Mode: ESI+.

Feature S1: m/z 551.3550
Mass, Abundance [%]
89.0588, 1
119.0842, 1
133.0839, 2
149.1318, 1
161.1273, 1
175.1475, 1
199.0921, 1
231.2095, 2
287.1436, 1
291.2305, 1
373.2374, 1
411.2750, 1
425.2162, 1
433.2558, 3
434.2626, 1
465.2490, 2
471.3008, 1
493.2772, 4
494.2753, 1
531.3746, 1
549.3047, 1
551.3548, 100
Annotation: Ion formula C29H52NaO8+; adduct and structure open. This ion alone may not settle the call. tR 6.5 min.

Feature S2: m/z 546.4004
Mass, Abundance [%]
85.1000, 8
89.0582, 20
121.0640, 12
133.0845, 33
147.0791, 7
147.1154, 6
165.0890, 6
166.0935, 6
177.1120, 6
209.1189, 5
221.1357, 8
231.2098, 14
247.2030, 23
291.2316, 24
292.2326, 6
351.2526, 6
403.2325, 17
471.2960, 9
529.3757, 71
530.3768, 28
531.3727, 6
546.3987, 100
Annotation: Tentative composition C29H56NO8+. tR 6.5 min.
Peaks: 85.1000 C6H13+; 121.0640 C8H9O+; 147.0791 C10H11O+; 147.1154 C11H15+; 165.0890 C10H13O2+; 231.2098 C17H27+; 247.2030 C17H27O+; 546.3987 precursor

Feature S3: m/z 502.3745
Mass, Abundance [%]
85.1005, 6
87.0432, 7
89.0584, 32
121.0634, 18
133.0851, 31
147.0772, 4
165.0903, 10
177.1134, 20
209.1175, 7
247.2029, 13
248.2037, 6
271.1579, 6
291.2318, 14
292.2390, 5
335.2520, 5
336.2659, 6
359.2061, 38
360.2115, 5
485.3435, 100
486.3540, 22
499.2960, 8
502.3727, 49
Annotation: Tentative composition C27H52NO7+. tR 6.5 min.
Peaks: 85.1005 C6H13+; 87.0432 C4H7O2+; 121.0634 C8H9O+; 165.0903 C10H13O2+; 247.2029 C17H27O+; 485.3435 C27H49O7+ loss of NH3; 502.3727 precursor

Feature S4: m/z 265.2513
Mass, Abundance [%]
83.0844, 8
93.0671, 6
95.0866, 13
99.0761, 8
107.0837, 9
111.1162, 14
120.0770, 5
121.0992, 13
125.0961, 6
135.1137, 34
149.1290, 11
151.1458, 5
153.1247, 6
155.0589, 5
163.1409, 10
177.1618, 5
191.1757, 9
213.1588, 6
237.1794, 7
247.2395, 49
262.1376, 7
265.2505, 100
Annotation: C18H33O+; most likely C18H34O2 as [M+H-H2O]+. No structure assigned. tR 6.5 min.

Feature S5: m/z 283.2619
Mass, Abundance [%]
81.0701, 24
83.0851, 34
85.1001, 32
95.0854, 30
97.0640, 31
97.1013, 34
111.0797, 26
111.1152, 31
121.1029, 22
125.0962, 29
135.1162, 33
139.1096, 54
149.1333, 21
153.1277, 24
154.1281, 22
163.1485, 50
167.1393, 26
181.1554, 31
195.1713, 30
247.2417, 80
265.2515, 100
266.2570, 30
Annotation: Ion formula C18H35O2+; adduct and structure open. tR 6.6 min.

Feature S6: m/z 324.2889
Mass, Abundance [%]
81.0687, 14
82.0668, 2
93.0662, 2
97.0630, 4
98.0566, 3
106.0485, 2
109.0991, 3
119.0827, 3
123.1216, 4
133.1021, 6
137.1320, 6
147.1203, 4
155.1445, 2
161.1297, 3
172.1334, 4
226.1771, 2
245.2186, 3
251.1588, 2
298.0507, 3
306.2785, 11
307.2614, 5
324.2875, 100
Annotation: Tentatively the lipid NAE 18:2 (C20H37NO2, [M+H]+). tR 6.6 min.

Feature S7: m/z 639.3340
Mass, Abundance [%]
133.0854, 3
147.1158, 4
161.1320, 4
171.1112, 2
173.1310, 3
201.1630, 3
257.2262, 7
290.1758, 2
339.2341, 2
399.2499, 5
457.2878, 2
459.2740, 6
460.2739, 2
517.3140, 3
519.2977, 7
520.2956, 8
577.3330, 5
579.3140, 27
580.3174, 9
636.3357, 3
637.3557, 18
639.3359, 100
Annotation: Low-mass fragments fit 173.1310 C13H17+, 161.1320 C12H17+, 147.1158 C11H15+, 133.0854 C6H13O3+. tR 6.6 min.

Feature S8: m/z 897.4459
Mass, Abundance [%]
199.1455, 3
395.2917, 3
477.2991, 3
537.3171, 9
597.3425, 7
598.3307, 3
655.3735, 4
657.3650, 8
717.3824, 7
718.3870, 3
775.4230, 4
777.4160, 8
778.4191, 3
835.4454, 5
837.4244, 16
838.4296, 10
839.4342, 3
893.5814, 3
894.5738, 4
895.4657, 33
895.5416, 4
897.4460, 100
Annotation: Mass differences fit C6H12O6 to 717.3824. tR 6.6 min.

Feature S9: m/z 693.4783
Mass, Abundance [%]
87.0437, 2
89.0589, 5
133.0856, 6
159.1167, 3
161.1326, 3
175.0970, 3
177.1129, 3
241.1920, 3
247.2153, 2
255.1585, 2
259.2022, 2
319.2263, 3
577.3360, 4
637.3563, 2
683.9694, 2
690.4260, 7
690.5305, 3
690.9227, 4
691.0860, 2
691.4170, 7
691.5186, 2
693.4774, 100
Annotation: Tentative composition C36H69O12+. This scan alone may not settle the call. tR 6.6 min.

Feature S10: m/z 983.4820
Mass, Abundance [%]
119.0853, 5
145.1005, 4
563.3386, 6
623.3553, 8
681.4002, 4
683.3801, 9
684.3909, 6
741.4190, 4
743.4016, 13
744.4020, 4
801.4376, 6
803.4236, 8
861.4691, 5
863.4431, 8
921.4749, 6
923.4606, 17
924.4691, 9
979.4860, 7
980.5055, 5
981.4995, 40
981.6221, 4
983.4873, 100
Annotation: Low-mass fragments fit 145.1005 C11H13+, 119.0853 C9H11+. tR 6.6 min.

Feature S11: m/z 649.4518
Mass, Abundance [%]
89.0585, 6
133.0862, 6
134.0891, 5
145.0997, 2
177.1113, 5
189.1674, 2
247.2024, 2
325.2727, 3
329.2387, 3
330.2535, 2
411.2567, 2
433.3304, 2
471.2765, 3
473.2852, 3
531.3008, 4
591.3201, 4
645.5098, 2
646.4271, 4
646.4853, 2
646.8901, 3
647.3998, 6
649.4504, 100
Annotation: Low-mass fragments fit 145.0997 C11H13+, 89.0585 C4H9O2+. Possible markers: 89.0585 (polyethylene glycol unit). tR 6.6 min.

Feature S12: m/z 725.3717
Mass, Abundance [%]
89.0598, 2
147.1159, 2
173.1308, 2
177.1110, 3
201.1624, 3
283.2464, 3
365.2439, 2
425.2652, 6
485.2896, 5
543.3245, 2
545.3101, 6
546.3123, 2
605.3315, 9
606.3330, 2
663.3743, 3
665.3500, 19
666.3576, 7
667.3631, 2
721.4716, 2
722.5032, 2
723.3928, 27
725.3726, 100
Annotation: Mass differences fit C2H4O2 to 665.3500. Low-mass fragments fit 173.1308 C13H17+, 147.1159 C11H15+, 89.0598 C4H9O2+. tR 6.6 min.

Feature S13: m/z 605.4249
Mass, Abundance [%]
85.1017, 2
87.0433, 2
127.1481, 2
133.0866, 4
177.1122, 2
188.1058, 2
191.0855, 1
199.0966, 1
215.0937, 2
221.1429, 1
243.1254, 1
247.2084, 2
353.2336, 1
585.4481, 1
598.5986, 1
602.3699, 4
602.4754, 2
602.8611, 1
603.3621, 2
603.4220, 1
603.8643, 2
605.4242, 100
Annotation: Low-mass fragments fit 127.1481 C9H19+, 87.0433 C4H7O2+. tR 6.6 min.

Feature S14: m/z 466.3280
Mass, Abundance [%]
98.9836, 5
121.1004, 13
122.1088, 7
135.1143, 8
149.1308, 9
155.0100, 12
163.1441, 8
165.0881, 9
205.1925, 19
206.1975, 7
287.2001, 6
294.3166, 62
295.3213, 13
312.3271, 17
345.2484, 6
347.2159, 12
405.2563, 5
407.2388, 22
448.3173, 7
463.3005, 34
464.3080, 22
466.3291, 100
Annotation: Low-mass fragments fit 149.1308 C11H17+, 121.1004 C9H13+. tR 6.6 min.

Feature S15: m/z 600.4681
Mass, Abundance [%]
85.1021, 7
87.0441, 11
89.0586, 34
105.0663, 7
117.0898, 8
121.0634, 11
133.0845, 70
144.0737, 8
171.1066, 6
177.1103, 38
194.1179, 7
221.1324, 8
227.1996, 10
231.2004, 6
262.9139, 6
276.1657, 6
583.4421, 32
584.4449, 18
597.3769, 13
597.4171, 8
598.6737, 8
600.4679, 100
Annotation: Low-mass fragments fit 89.0586 C4H9O2+, 87.0441 C4H7O2+. Possible markers: 89.0586 (polyethylene glycol unit). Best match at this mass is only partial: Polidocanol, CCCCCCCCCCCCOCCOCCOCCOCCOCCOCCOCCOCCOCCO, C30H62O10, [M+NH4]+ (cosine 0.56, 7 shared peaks). tR 6.6 min.

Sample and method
Source: Homo sapiens
Acquired on: maXis
Preparation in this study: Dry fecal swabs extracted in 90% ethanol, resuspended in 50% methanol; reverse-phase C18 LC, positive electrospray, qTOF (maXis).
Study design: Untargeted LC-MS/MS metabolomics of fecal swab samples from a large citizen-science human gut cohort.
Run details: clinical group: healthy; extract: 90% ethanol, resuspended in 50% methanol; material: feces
Dataset: AmericanGut3K dataset
Repository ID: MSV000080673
